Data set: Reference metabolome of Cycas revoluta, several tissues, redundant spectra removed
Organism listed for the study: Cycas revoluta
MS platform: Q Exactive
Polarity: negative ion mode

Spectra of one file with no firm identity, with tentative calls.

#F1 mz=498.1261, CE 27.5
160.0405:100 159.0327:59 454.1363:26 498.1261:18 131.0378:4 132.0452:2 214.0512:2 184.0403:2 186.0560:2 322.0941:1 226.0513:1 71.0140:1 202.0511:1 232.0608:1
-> Mass differences fit CO2 to 454.1363. Tentative formulas, best first: C21H24NO13- 0.84; C22H28NO8S2- 0.11. If right, neutral C21H25NO13, [M-H]-. If C21H24NO13-: fragment formulas: 454.1363 C20H24NO11-, 160.0405 C9H6NO2-. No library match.

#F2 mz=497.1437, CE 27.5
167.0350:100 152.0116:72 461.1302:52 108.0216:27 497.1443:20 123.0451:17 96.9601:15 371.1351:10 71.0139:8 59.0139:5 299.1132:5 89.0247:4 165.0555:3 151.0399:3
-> Tentative formulas, best first: C19H30O13P- 0.56. If C19H30O13P-: fragment formulas: 371.1351 C17H23O9-, 299.1132 C14H19O7-, 167.0350 C8H7O4-, 123.0451 C7H7O2-, 89.0247 C3H5O3-, 71.0139 C3H3O2-, 59.0139 C2H3O2-. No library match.

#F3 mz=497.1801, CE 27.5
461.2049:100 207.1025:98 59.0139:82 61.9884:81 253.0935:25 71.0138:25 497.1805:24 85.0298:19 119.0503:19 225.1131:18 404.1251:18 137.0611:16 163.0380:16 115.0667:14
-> Mass differences fit HCl to 461.2049. Low-mass fragments fit 137.0611 C8H9O2-, 85.0298 C4H5O2-, 71.0138 C3H3O2-, 59.0139 C2H3O2-. No formula scored well. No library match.

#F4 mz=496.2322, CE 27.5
152.9960:100[C3H6O5P-] 78.9590:57[O3P-] 433.2368:23 96.9696:8[H2O4P-] 61.9882:5 171.0064:3 150.9805:3
-> Likely formula C21H40NO10P ([M-H]-, ion C21H39NO10P-). Likely class: Glycerophospholipids. (p = 0.76)

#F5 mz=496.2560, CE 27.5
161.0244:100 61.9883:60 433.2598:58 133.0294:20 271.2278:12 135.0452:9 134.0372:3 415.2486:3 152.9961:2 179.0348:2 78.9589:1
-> Tentative formulas, best first: C25H38NO9- 0.77. If C25H38NO9-: fragments: 271.2278 C16H31O3-, 161.0244 C9H5O3-, 135.0452 C8H7O2-, 133.0294 C8H5O2-. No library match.

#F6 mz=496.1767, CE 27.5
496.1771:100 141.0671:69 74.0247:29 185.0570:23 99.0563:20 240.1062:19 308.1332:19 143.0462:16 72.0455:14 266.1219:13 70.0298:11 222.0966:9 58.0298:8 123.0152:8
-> Low-mass fragments fit 143.0462 C5H7N2O3-, 141.0671 C6H9N2O2-, 99.0563 C4H7N2O-, 74.0247 C2H4NO2-, 72.0455 C3H6NO-, 70.0298 C3H4NO-, 58.0298 C2H4NO-. Tentative formulas, best first: C22H30N3O8S- 0.21. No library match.

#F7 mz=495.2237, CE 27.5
59.0138:100[C2H3O2-] 61.9883:5 166.0636:1 181.0863:1 151.0040:1 119.0505:1
-> Best ion formula, uncertain: C25H35O10-. (p = 0.66)

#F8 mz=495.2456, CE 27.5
209.1185:100[C12H17O3-] 227.1291:13[C12H19O4-] 59.0138:11[C2H3O2-] 253.0932:9[C9H17O8-] 101.0245:7[C4H5O3-] 83.0502:6[C5H7O-] 71.0137:5[C3H3O2-] 163.1126:5[C11H15O-] 89.0245:5[C3H5O3-] 61.9884:4 166.0508:4 165.1285:4 137.0242:3 88.9882:3
-> Best ion formula, uncertain: C22H39O12-. (p = 0.66)

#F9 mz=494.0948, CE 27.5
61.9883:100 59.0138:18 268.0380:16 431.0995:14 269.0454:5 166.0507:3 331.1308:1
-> Tentative formulas, best first: C21H20NO13- 0.86. If C21H20NO13-: fragments: 269.0454 C15H9O5-, 59.0138 C2H3O2-. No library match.

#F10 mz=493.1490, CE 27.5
59.0138:100[C2H3O2-] 89.0245:70[C3H5O3-] 293.0880:68[C11H17O9-] 71.0137:58[C3H3O2-] 61.9883:44 283.1345:34[C18H19O3-] 101.0244:34[C4H5O3-] 148.0530:29[C9H8O2-•] 113.0244:25[C5H5O3-] 493.1478:24[C21H30ClO11- (precursor)] 125.0243:14[C6H5O3-] 129.0194:13[C5H5O4-] 195.1032:13[C11H15O3-] 85.0297:12[C4H5O2-]
-> Best ion formula, uncertain: C21H30ClO11-. (p = 0.76)

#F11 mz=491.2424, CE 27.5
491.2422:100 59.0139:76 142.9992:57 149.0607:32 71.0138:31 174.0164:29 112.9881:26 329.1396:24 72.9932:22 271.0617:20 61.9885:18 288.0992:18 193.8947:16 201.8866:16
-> Low-mass fragments fit 142.9992 C5H3O5-, 72.9932 C2HO3-, 71.0138 C3H3O2-, 59.0139 C2H3O2-. No formula scored well. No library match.

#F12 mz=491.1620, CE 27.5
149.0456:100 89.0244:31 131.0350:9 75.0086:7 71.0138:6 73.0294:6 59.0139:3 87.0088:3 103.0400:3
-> Low-mass fragments fit 149.0456 C5H9O5-, 89.0244 C3H5O3-, 75.0086 C2H3O3-, 73.0294 C3H5O2-, 71.0138 C3H3O2-. No formula scored well. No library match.

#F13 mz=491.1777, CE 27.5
88.9881:100[C2HO4-] 60.9931:18[CHO3-] 75.0087:13[C2H3O3-] 59.0138:9[C2H3O2-] 89.0245:5[C3H5O3-] 116.9287:4 61.9884:3 71.0137:3 101.0245:1 96.9601:1 193.0507:1
-> Best ion formula, uncertain: C21H31O13-. (p = 0.77)

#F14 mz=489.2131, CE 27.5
327.1605:100[C20H23O4- (C6H10O5 lost)] 175.0764:19[C11H11O2-] 190.0635:13[C11H10O3-•] 164.0481:12[C9H8O3-•] 176.0842:11[C11H12O2-•] 122.0374:8 121.0297:6[C7H5O2-] 136.0532:5 191.0707:5[C11H11O3-] 193.0517:2 208.0749:2 174.0686:2 297.1138:2 59.0139:1
-> Likely formula C26H34O9 ([M-H]-, ion C26H33O9-). (p = 0.75).
Possible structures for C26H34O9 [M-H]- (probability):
- CC(C)c1cc(OC2OC(CO)C(O)C(O)C2O)c2c(c1O)CCC1C3=C(CCC21C)C(=O)OC3: 10%
- Tripterycoside A, CC(C)c1cc(O)c2c(c1OC1OC(CO)C(O)C(O)C1O)CCC1C3=C(CCC21C)C(=O)OC3: 8%
- not listed: 82%

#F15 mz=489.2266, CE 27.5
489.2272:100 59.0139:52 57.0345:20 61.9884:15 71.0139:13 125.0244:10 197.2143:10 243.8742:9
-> Low-mass fragments fit 125.0244 C6H5O3-, 71.0139 C3H3O2-, 59.0139 C2H3O2-, 57.0345 C3H5O-. No formula scored well. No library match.

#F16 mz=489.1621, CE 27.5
190.0637:100[C11H10O3-•] 205.0872:82[C12H13O3-] 189.0558:77[C11H9O3-] 249.0764:29[C13H13O5-] 59.0139:22[C2H3O2-] 96.9599:20 161.0610:18[C10H9O2-] 122.0372:8 172.0531:8 89.0244:7[C3H5O3-] 160.0526:7 231.0661:6[C13H11O4-] 162.0678:5 101.0244:4[C4H5O3-]
-> Best ion formula, uncertain: C21H29O13-. (p = 0.84)

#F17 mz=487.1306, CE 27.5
145.0143:100[C5H5O5-] 101.0244:81[C4H5O3-] 145.0620:19 57.0345:10[C3H5O-] 73.0294:4[C3H5O2-] 127.0514:4 89.0247:3 128.0353:3 99.0090:2 59.0139:1 71.0138:1 191.0567:1 82.0302:1 83.0139:1
-> Likely formula C17H28O16 ([M-H]-, ion C17H27O16-). (p = 0.85)

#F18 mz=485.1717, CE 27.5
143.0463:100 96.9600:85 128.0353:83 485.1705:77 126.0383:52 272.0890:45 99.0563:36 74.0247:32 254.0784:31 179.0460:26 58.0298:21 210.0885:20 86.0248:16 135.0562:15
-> Low-mass fragments fit 143.0463 C5H7N2O3-, 128.0353 C5H6NO3-, 99.0563 C4H7N2O-, 86.0248 C3H4NO2-, 74.0247 C2H4NO2-, 58.0298 C2H4NO-. Tentative formulas, best first: C20H29N4O8S- 0.19. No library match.

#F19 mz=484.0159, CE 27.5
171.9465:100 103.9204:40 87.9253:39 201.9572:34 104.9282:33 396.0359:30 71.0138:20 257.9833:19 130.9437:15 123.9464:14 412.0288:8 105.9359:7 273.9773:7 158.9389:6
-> Reads as inorganic or metal-containing ion. (p = 0.80)

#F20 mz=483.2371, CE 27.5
152.9959:100[C3H6O5P-] 78.9590:63[O3P-] 483.2372:29[C21H40O10P- (precursor)] 96.9695:8[H2O4P-] 171.0063:4[C3H8O6P-] 150.9804:2 59.0138:1
-> A weak lead: LPA 18:1;O3, C21H41O10P, [M-H]-. (p = 0.72)

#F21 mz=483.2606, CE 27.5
191.0564:100[C7H11O6-] 309.2076:67[C18H29O4- (C7H10O5 lost)] 85.0295:21[C4H5O2-] 291.1968:17[C18H27O3- (C7H12O6 lost)] 127.0401:8[C6H7O3-] 87.0087:8[C3H3O3-] 59.0138:4 93.0345:4 173.0455:3 211.1341:2 109.0298:2 165.1288:2 181.1232:2 247.2063:2
-> Likely formula C25H40O9 ([M-H]-, ion C25H39O9-). (p = 0.90)

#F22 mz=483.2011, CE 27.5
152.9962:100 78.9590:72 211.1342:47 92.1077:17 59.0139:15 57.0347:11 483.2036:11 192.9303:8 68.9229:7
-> Tentative formulas, best first: C20H36O11P- 0.57. If C20H36O11P-: fragment formulas: 211.1342 C12H19O3-, 152.9962 C3H6O5P-, 78.9590 O3P-, 59.0139 C2H3O2-, 57.0347 C3H5O-. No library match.

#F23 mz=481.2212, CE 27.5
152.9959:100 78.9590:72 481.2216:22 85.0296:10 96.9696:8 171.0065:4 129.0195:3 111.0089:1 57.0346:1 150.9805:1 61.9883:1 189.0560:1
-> Tentative formulas, best first: C21H38O10P- 0.84. If right, neutral C21H39O10P, [M-H]-. If C21H38O10P-: fragment formulas: 171.0065 C3H8O6P-, 152.9959 C3H6O5P-, 96.9696 H2O4P-, 85.0296 C4H5O2-, 78.9590 O3P-. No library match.

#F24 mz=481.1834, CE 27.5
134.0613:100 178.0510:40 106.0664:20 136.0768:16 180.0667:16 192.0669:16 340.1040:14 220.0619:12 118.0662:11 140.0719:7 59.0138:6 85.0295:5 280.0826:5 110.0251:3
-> Low-mass fragments fit 140.0719 C7H10NO2-, 136.0768 C8H10NO-, 118.0662 C8H8N-, 106.0664 C7H8N-, 85.0295 C4H5O2-, 59.0138 C2H3O2-. Tentative formulas, best first: C22H29N2O10- 0.22; C23H33N2O5S2- 0.08. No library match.

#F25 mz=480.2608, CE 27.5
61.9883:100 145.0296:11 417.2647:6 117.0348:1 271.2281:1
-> Tentative formulas, best first: C25H38NO8- 0.86. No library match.

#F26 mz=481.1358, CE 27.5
85.0295:100[C4H5O2-] 129.0194:40[C5H5O4-] 152.9958:39 57.0345:34[C3H5O-] 78.9590:29 111.0089:26[C5H3O3-] 205.0358:22[C7H9O7-] 189.0558:21[C11H9O3-] 134.0374:20[C8H6O2-•] 178.0275:18[C9H6O4-•] 83.0139:15[C4H3O2-] 61.9883:12 137.0245:11[C7H5O3-] 340.0797:11[C15H16O9-•]
-> Best ion formula, uncertain: C22H25O12-. (p = 0.84)

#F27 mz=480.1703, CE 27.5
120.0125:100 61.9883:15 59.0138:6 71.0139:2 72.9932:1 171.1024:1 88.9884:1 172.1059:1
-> Tentative formulas, best first: C23H30NO8S- 0.81. If C23H30NO8S-: fragment formulas: 120.0125 C3H6NO2S-, 59.0138 C2H3O2-. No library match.

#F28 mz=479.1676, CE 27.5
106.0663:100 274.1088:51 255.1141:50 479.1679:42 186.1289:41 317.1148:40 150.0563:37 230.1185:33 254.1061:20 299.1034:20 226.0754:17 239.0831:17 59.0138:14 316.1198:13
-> Mass differences fit C6H10O5 to 317.1148, C6H12O6 to 299.1034. Tentative formulas, best first: C22H27N2O10- 0.71; C23H31N2O5S2- 0.27. If right, neutral C22H28N2O10, [M-H]-. If C22H27N2O10-: main product ions: 317.1148 C16H17N2O5-, 316.1198 C17H18NO5-, 299.1034 C16H15N2O4-, 274.1088 C15H16NO4-, 255.1141 C15H15N2O2-, 239.0831 C14H11N2O2-, 230.1185 C14H16NO2-, 186.1289 C13H16N-, 150.0563 C8H8NO2-, 106.0663 C7H8N-, 59.0138 C2H3O2-. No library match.

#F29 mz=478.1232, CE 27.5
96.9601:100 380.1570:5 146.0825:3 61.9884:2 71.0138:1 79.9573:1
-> Tentative formulas, best first: C15H28NO14S- 0.22. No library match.
